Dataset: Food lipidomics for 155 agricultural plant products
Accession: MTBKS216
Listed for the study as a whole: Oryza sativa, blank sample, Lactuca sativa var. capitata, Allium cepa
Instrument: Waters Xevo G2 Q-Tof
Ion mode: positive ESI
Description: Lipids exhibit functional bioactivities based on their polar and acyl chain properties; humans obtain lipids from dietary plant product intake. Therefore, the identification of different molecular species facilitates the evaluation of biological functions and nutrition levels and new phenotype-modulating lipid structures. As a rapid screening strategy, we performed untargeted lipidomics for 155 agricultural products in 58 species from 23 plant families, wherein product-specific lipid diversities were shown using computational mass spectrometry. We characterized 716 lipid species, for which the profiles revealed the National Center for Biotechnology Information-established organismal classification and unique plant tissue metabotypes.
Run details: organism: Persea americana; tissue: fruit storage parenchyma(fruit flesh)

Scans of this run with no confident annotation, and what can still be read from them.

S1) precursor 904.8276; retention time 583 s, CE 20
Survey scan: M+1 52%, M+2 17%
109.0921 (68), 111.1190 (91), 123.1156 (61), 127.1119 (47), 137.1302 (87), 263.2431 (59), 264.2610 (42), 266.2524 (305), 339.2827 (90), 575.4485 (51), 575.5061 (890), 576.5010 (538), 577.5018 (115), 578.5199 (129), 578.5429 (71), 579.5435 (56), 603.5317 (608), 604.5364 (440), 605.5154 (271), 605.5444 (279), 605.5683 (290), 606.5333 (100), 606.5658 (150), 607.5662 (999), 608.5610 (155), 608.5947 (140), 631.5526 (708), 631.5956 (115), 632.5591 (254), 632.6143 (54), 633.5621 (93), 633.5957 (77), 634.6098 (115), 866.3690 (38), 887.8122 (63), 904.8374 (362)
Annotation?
Ion formula C57H110NO6+; adduct and structure open. Likely class: Glycerolipids. This scan alone may not settle the call.
Peak formulas, by exact mass: m/z 127.1119 C8H15O+; m/z 575.5061 C37H67O4+; m/z 576.5010 C36H66NO4+; m/z 603.5317 C39H71O4+; m/z 605.5154 C38H69O5+; m/z 607.5662 C39H75O4+; m/z 608.5610 C38H74NO4+; m/z 608.5947 C39H78NO3+; m/z 631.5526 C40H73NO4+•; m/z 632.5591 C40H74NO4+; m/z 634.6098 C41H80NO3+; m/z 887.8122 C57H107O6+ loss of NH3; m/z 904.8374 precursor

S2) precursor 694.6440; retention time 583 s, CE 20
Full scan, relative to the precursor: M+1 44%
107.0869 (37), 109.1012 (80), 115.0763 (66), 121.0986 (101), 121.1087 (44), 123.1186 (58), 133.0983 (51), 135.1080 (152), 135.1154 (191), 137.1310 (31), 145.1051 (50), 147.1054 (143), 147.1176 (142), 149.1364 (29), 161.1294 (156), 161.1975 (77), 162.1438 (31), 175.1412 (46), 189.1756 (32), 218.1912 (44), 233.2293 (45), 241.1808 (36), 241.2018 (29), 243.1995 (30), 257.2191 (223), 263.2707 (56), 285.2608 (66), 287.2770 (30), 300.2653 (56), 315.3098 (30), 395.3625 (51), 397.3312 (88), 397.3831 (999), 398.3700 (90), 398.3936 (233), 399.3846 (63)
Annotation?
Ion formula C47H84NO2+; adduct and structure open. This scan alone may not settle the call.

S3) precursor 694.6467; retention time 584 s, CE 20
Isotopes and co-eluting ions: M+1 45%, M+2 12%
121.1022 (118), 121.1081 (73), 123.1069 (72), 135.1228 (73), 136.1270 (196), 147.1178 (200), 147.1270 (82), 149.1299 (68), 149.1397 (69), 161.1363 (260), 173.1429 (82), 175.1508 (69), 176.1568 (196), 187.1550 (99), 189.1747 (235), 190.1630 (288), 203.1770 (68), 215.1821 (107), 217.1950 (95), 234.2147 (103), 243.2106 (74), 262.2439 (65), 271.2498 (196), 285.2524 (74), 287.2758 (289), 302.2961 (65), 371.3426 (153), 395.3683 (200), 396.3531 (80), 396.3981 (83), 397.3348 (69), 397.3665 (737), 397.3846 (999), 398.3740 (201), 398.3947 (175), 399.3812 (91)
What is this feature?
Ion formula C47H84NO2+; adduct and structure open. This scan alone may not settle the call.

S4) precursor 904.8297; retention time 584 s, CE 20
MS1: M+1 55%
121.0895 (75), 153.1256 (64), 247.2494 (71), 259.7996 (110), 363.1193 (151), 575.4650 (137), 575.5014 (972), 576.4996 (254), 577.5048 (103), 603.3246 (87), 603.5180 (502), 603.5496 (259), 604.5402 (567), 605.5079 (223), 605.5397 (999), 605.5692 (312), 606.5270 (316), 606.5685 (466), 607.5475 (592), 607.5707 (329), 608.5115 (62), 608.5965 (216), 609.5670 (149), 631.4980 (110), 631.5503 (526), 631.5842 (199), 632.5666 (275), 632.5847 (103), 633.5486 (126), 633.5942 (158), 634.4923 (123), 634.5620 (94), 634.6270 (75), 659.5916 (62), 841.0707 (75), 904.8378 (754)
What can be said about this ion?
Ion formula C57H110NO6+; adduct and structure open. This scan alone may not settle the call.

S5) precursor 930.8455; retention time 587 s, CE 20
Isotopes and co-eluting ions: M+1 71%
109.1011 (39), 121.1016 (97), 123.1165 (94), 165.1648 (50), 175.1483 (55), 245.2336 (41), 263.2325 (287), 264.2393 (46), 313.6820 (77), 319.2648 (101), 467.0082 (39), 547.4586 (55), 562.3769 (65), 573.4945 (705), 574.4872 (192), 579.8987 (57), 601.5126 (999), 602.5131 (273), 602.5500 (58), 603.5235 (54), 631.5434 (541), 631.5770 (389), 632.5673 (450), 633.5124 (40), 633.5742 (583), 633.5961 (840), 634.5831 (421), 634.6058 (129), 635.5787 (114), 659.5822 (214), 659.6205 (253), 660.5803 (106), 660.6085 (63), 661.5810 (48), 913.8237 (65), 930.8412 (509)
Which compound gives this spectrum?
By mass alone: 165.1648 C12H21+. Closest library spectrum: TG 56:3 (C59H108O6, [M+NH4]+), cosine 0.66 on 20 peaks; too weak to name it.

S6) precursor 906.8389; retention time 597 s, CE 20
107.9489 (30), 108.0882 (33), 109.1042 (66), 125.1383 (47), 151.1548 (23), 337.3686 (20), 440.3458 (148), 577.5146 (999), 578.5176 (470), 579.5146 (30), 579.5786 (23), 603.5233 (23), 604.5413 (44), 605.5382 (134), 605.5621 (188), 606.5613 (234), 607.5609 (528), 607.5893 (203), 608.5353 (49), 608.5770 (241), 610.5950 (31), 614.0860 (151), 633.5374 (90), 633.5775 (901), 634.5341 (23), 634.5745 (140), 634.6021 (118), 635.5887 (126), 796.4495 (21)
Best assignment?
Ion formula C57H112NO6+; adduct and structure open. Likely class: Glycerolipids.
Peak formulas, by exact mass: m/z 605.5382 C38H71NO4+•; m/z 633.5775 C41H77O4+; m/z 634.5745 C40H76NO4+

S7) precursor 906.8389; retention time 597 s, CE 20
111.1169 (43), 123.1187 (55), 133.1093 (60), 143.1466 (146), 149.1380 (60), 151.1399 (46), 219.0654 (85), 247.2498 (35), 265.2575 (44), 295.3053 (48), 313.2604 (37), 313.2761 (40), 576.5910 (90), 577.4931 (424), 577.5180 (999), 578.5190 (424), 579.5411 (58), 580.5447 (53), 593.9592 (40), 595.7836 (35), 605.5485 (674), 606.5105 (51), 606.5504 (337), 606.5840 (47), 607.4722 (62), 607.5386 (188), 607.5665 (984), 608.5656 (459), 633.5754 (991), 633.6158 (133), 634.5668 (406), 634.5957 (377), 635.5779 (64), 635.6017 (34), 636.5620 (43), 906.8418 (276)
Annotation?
Tentative composition C57H112NO6+. This scan alone may not settle the call.

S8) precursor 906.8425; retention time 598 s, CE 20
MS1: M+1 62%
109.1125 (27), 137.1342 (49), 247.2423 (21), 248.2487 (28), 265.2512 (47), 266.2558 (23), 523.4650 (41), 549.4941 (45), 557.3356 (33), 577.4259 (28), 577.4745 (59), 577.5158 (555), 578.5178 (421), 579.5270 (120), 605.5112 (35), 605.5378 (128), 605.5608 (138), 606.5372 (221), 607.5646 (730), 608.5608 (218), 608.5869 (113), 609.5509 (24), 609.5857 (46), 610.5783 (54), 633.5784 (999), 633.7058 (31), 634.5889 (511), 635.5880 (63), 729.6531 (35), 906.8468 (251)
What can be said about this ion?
Tentative composition C57H112NO6+. Likely class: Glycerolipids. This scan alone may not settle the call.
Peak formulas, by exact mass: m/z 265.2512 C18H33O+; m/z 577.5158 C37H69O4+; m/z 578.5178 C36H68NO4+; m/z 605.5378 C38H71NO4+•; m/z 607.5646 C39H75O4+; m/z 608.5608 C38H74NO4+; m/z 609.5857 C39H77O4+; m/z 610.5783 C38H76NO4+; m/z 633.5784 C41H77O4+; m/z 906.8468 precursor

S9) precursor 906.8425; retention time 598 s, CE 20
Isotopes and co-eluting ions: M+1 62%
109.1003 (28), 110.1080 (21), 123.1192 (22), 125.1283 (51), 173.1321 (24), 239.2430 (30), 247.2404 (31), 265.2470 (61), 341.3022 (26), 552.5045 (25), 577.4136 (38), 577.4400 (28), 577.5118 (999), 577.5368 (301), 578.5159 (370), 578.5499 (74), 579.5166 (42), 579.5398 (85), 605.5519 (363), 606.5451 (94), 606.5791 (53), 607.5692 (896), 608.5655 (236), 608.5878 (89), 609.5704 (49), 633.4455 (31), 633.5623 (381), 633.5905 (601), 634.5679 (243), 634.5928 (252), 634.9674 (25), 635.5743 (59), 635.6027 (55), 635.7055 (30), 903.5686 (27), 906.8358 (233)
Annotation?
Tentative composition C57H112NO6+. This scan alone may not settle the call.

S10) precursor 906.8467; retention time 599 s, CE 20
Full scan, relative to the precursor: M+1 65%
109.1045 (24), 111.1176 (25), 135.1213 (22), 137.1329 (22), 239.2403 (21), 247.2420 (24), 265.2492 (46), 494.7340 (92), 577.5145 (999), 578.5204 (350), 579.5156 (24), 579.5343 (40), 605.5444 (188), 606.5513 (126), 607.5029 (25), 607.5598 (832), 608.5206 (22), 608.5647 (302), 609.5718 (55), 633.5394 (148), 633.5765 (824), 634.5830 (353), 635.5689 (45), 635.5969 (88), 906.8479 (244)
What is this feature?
Tentative composition C57H112NO6+. This scan alone may not settle the call.

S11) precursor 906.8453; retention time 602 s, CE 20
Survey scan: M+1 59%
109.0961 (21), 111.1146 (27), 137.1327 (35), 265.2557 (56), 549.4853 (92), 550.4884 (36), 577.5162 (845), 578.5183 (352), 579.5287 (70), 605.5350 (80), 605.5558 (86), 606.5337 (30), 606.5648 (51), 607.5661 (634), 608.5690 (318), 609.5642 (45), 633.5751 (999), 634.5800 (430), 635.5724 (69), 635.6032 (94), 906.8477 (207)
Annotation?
Tentative composition C57H112NO6+. This scan alone may not settle the call.
Peak formulas, by exact mass: m/z 549.4853 C35H65O4+; m/z 577.5162 C37H69O4+; m/z 607.5661 C39H75O4+; m/z 906.8477 precursor

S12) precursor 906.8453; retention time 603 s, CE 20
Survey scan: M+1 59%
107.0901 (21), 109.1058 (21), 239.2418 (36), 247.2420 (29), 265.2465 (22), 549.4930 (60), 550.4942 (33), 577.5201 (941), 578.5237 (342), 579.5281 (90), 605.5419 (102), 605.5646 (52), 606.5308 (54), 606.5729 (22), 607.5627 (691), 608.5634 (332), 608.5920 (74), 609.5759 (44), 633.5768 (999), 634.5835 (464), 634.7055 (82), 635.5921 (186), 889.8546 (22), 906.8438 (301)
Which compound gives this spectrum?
Tentative composition C57H112NO6+. This scan alone may not settle the call.
Peak formulas, by exact mass: m/z 577.5201 C37H69O4+; m/z 605.5419 C38H71NO4+•; m/z 607.5627 C39H75O4+; m/z 906.8438 precursor

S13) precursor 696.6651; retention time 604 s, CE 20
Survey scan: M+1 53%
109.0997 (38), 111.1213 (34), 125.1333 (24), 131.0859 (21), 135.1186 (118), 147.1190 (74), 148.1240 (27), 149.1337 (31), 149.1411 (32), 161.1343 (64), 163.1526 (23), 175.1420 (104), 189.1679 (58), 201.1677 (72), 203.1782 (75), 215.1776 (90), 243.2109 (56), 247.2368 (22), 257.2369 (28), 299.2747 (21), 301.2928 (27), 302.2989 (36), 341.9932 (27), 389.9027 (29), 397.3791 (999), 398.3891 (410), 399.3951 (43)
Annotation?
Ion formula C47H86NO2+; adduct and structure open. This scan alone may not settle the call.

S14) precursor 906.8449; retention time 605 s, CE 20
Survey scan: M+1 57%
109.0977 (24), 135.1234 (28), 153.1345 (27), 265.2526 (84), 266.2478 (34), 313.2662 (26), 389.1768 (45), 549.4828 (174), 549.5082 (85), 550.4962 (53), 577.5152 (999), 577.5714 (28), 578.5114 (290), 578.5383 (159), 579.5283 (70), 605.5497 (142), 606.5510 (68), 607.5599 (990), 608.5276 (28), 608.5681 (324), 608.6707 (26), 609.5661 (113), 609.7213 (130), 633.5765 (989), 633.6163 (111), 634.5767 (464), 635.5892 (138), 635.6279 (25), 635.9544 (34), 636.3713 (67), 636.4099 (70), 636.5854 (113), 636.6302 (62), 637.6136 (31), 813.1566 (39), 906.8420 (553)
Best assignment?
Tentative composition C57H112NO6+. This scan alone may not settle the call.

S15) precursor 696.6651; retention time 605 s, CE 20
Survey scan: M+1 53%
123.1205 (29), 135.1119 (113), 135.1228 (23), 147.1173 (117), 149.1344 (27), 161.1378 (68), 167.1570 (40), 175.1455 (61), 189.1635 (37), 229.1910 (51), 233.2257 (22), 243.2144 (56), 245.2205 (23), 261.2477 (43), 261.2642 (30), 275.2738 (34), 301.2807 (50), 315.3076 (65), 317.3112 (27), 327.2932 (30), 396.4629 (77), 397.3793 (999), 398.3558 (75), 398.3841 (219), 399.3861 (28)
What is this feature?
Ion formula C47H86NO2+; adduct and structure open. This scan alone may not settle the call.

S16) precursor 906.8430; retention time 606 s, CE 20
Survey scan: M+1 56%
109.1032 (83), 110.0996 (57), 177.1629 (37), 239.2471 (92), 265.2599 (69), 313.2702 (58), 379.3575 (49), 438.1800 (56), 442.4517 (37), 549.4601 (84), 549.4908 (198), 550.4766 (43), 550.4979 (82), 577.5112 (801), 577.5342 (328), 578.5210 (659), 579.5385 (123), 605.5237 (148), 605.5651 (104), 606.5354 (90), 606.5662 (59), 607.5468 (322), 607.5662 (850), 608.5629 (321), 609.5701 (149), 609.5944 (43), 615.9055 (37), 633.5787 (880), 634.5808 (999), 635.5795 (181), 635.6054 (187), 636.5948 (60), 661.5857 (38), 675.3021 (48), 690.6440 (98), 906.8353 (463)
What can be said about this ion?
Tentative composition C57H112NO6+. Likely class: Glycerolipids. This scan alone may not settle the call.
Peak formulas, by exact mass: m/z 379.3575 C25H47O2+; m/z 549.4908 C35H65O4+; m/z 579.5385 C37H71O4+; m/z 607.5662 C39H75O4+; m/z 608.5629 C38H74NO4+; m/z 633.5787 C41H77O4+; m/z 634.5808 C40H76NO4+; m/z 636.5948 C40H78NO4+; m/z 690.6440 C44H84NO4+
